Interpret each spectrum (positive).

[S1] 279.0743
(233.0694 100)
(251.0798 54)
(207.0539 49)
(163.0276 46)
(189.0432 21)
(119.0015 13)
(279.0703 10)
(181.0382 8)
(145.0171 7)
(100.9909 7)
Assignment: Reads as metal adduct ion. (p = 0.60). RT 0.4 min.

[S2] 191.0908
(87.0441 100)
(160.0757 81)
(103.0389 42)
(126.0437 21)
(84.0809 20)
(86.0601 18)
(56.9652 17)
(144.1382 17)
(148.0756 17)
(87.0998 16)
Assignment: By mass alone: 103.0389 C4H7O3+, 87.0441 C4H7O2+, 86.0601 C4H8NO+, 84.0809 C5H10N+. RT 0.5 min.

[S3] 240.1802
(195.1227 100) C8H19O5+ (C2H7N lost)
(89.0597 71) C4H9O2+
(133.0858 39)
(140.0341 35)
(84.0808 9)
(84.9597 8)
(101.0597 7) C5H9O2+
(107.0702 7) C4H11O3+
(177.1128 7) C8H17O4+ (C2H9NO lost)
(151.0965 6) C6H15O4+ (C4H11NO lost)
Assignment: [M+NH4]+ of C10H22O5; best candidate, uncertain: 3,6,9,12-Tetraoxatetradecan-1-ol, CCOCCOCCOCCOCCO. (p = 0.70). RT 0.4 min.
Chance of each structure for C10H22O5 [M+NH4]+: 3,6,9,12-Tetraoxatetradecan-1-ol, CCOCCOCCOCCOCCO, p=70%; other, p=30%

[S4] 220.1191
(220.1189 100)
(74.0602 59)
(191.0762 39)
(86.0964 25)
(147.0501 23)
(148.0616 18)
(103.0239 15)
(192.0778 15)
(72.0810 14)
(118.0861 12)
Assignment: Likely formula C9H17NO5 ([M+H]+, ion C9H18NO5+). RT 0.4 min.

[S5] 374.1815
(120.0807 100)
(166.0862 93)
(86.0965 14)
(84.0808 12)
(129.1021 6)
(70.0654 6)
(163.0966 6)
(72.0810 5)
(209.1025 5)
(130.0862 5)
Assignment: By mass alone: 120.0807 C8H10N+, 86.0965 C5H12N+, 84.0808 C5H10N+, 72.0810 C4H10N+, 70.0654 C4H8N+. RT 0.5 min.

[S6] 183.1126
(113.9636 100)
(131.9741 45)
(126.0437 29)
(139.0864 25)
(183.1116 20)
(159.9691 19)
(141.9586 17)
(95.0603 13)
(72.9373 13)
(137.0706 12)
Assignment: Likely formula C9H14N2O2 ([M+H]+, ion C9H15N2O2+). Some main peaks are unassigned, so the spectrum may be mixed. RT 0.5 min.

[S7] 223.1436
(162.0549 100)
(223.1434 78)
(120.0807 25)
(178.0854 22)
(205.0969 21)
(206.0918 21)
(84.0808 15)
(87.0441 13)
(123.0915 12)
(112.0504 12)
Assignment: Tentative composition C12H19N2O2+. This scan alone may not settle the call. RT 0.5 min.

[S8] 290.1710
(72.0810 100) C4H10N+
(173.1283 88) C8H17N2O2+
(268.0525 85)
(258.0678 79)
(86.0964 72) C5H12N+
(174.0386 53)
(286.0630 49)
(74.0603 40) C3H8NO+
(201.1233 40) C9H17N2O3+ (C3H7NO2 lost)
(267.0821 40)
Assignment: Likely formula C12H23N3O5 ([M+H]+, ion C12H24N3O5+). This scan alone may not settle the call. (p = 0.91). RT 0.4 min.
Chance of each structure for C12H23N3O5 [M+H]+: Leu-Ala-Ser, CC(C)CC(N)C(=O)NC(C)C(=O)NC(CO)C(=O)O, p=14%; other, p=86%

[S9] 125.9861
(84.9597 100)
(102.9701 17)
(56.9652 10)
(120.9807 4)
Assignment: Likely calcium adduct ion: CaC3H4NO2+. (p = 0.65). RT 0.6 min.

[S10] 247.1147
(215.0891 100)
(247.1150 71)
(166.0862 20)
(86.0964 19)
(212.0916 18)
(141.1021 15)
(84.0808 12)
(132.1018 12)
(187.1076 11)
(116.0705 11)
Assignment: Precursor loses CH4O to 215.0891. By mass alone: 116.0705 C5H10NO2+, 86.0964 C5H12N+, 84.0808 C5H10N+. RT 0.6 min.

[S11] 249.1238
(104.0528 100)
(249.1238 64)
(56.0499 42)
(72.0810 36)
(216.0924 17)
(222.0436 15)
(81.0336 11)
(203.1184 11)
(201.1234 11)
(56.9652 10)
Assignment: Tentative composition C13H17N2O3+. RT 0.6 min.

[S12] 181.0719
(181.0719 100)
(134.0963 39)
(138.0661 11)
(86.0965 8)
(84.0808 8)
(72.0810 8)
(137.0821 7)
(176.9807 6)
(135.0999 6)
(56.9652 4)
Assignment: Likely formula C7H8N4O2 ([M+H]+, ion C7H9N4O2+). RT 0.5 min.

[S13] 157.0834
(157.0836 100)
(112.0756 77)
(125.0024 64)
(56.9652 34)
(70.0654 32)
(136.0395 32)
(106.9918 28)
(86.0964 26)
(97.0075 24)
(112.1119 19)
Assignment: No confident match or formula. RT 0.6 min.

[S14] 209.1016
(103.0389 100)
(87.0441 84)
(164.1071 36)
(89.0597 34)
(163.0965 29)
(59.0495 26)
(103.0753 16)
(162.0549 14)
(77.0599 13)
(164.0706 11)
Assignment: Precursor loses CH2O2 to 163.0965, C5H8O4 to 77.0599. By mass alone: 103.0389 C4H7O3+, 89.0597 C4H9O2+, 87.0441 C4H7O2+, 77.0599 C3H9O2+, 59.0495 C3H7O+. RT 0.5 min.

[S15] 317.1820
(86.0964 100) C5H12N+
(200.1393 59) C9H18N3O2+
(201.1234 26) C9H17N2O3+
(84.0808 26) C5H10N+
(129.1020 22) C6H13N2O+
(183.1127 22) C9H15N2O2+
(72.0810 19) C4H10N+
(228.1343 15) C10H18N3O3+ (C3H7NO2 lost)
(155.1177 15) C8H15N2O+
(70.0654 14) C4H8N+
Assignment: Likely formula C13H24N4O5 ([M+H]+, ion C13H25N4O5+). (p = 0.82). RT 0.5 min.

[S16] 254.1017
(254.1022 100) C12H16NO5+ precursor
(137.0457 83)
(136.0756 59) C8H10NO+
(103.0389 47) C4H7O3+
(89.0597 35) C4H9O2+
(195.1125 29)
(84.0808 28) C5H10N+
(120.0807 22) C8H10N+
(87.0441 22) C4H7O2+
(110.0712 22)
Assignment: Tentative composition C12H16NO5+. This scan alone may not settle the call. (p = 0.69). RT 0.4 min.

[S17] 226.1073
(226.1066 100) C11H16NO4+ precursor
(110.0712 34)
(84.0808 33) C5H10N+
(209.1282 32)
(140.0341 31) C6H6NO3+ (C5H10O lost)
(96.0443 23) C5H6NO+
(156.0768 23)
(208.0956 18) C11H14NO3+ (H2O lost)
(70.0654 17) C4H8N+
(180.1008 16)
Assignment: Likely formula C11H15NO4 ([M+H]+, ion C11H16NO4+). (p = 0.78). RT 0.4 min.

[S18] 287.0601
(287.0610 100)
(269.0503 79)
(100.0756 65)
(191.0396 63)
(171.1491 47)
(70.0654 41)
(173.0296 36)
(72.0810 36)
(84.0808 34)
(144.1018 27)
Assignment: Formula candidates: C12H16ClN2O2S+ (score 0.12, explains 69%). Precursor loses H2O to 269.0503. By mass alone: 84.0808 C5H10N+, 72.0810 C4H10N+, 70.0654 C4H8N+. RT 0.5 min.

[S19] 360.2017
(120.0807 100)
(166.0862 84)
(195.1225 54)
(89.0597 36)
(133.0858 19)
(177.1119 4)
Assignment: Formula candidates: C17H30NO7+ (score 0.87, explains 91%). Under C17H30NO7+: main product ions: 195.1225 C8H19O5+, 177.1119 C8H17O4+, 166.0862 C9H12NO2+, 89.0597 C4H9O2+. RT 0.5 min.

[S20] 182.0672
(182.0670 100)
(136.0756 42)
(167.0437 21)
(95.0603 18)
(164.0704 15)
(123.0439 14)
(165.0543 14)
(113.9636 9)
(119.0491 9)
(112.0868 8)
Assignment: Likely formula C6H7N5O2 ([M+H]+, ion C6H8N5O2+). RT 0.4 min.

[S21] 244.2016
(244.2018 100) C12H26N3O2+ precursor
(114.0913 98) C6H12NO+
(100.0756 72) C5H10NO+
(198.1237 25)
(84.0808 23) C5H10N+
(70.0654 19) C4H8N+
(116.0705 14) C5H10NO2+
(220.9814 14)
(158.0923 12) C6H12N3O2+ (C6H14 lost)
(186.1123 11)
Assignment: Tentative composition C12H26N3O2+. (p = 0.53). RT 0.4 min.

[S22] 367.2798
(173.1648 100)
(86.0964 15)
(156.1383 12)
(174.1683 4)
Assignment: By mass alone: 156.1383 C9H18NO+, 86.0964 C5H12N+. RT 0.5 min.

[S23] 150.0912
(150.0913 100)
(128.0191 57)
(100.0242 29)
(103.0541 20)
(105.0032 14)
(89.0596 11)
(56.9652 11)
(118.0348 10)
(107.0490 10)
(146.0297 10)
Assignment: Tentative composition C9H12NO+. RT 0.5 min.

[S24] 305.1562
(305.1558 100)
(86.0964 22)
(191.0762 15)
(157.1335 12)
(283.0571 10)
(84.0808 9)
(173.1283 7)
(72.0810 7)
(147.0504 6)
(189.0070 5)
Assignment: By mass alone: 86.0964 C5H12N+, 84.0808 C5H10N+, 72.0810 C4H10N+. RT 0.4 min.

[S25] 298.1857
(166.0724 100)
(152.0567 87)
(103.0390 81) C4H7O3+
(136.0618 81)
(253.1287 75) C10H21O7+ (C2H7N lost)
(84.0808 66)
(133.0858 53)
(207.1232 46) C9H19O5+ (C3H9NO2 lost)
(89.0597 42) C4H9O2+
(70.0654 37)
Assignment: Tentative composition C12H28NO7+. This scan alone may not settle the call. (p = 0.89). RT 0.4 min.

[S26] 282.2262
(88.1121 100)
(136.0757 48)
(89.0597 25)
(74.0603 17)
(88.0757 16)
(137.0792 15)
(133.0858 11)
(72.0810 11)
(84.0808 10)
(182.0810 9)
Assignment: By mass alone: 88.1121 C5H14N+, 84.0808 C5H10N+, 74.0603 C3H8NO+, 72.0810 C4H10N+. RT 0.5 min.

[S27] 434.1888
(434.1888 100) C17H32N5O4S2+ precursor
(169.0971 42) C8H13N2O2+
(201.0690 25)
(72.0810 19) C4H10N+
(127.0865 16) C6H11N2O+
(323.1566 12) C12H27N4O2S2+
(70.0653 8) C4H8N+
(416.1782 7) C17H30N5O3S2+ (H2O lost)
(306.1298 5) C12H24N3O2S2+
(272.1426 5) C12H22N3O2S+
Assignment: Likely formula C17H31N5O4S2 ([M+H]+, ion C17H32N5O4S2+). Class: Carboxylic acids and derivatives. (p = 0.87). RT 0.4 min.

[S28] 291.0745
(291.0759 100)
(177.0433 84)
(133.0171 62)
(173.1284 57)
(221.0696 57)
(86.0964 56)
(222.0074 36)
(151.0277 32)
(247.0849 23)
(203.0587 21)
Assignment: Precursor loses CO2 to 247.0849. By mass alone: 86.0964 C5H12N+. RT 0.6 min.

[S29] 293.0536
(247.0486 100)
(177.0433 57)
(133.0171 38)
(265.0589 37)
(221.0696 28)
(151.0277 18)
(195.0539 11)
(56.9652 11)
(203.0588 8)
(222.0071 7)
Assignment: Likely calcium adduct ion: CaC9H17O8+. (p = 0.74). RT 0.5 min.

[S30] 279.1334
(116.0705 100) C5H10NO2+
(136.0756 94) C8H10NO+
(279.1335 43) C14H19N2O4+ precursor
(233.0695 32)
(70.0654 29) C4H8N+
(228.0178 21)
(215.1392 19)
(251.0799 18)
(84.9597 14)
(207.0539 14)
Assignment: [M+H]+ of C14H18N2O4; probably tyrosyl-proline, NC(Cc1ccc(O)cc1)C(=O)N1CCCC1C(=O)O or a near isomer. Class: Carboxylic acids and derivatives. (p = 0.75). RT 0.6 min.
Chance of each structure for C14H18N2O4 [M+H]+: tyrosyl-proline, NC(Cc1ccc(O)cc1)C(=O)N1CCCC1C(=O)O, p=43%; other, p=57%

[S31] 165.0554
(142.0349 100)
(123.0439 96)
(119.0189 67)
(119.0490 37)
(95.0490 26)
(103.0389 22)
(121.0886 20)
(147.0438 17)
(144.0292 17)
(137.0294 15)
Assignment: The ion is C9H9O3+. This scan alone may not settle the call. RT 0.4 min.

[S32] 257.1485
(257.1502 100) C12H21N2O4+ precursor
(84.0808 91) C5H10N+
(234.9619 56)
(216.9506 54)
(70.0654 54) C4H8N+
(84.9597 45)
(166.0977 41)
(211.1438 33) C11H19N2O2+ (CH2O2 lost)
(214.1912 29)
(180.0651 23) C9H10NO3+ (C3H11NO lost)
Assignment: Tentative composition C12H21N2O4+. (p = 0.77). RT 0.4 min.

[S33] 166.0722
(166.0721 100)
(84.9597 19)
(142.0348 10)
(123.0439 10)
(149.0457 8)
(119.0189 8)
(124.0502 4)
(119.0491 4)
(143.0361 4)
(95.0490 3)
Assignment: Likely formula C6H7N5O ([M+H]+, ion C6H8N5O+). RT 0.4 min.

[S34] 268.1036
(152.0567 100) C5H6N5O+
(136.0617 82) C5H6N5+ protonated adenine
(137.0457 44) C5H5N4O+
(84.0808 6) C5H10N+
(150.0549 6) C8H8NO2+
(120.0807 6) C8H10N+
(122.0712 6) C6H8N3+
Assignment: [M+H]+ of C10H13N5O4, probably Adenosine, Nc1ncnc2c1ncn2C1OC(CO)C(O)C1O. Class: Purine nucleosides. (p = 0.76). RT 0.4 min.
Chance of each structure for C10H13N5O4 [M+H]+: Adenosine, Nc1ncnc2c1ncn2C1OC(CO)C(O)C1O, p=76%; other, p=24%

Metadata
Organism: Homo sapiens
MS platform: Q Exactive
Study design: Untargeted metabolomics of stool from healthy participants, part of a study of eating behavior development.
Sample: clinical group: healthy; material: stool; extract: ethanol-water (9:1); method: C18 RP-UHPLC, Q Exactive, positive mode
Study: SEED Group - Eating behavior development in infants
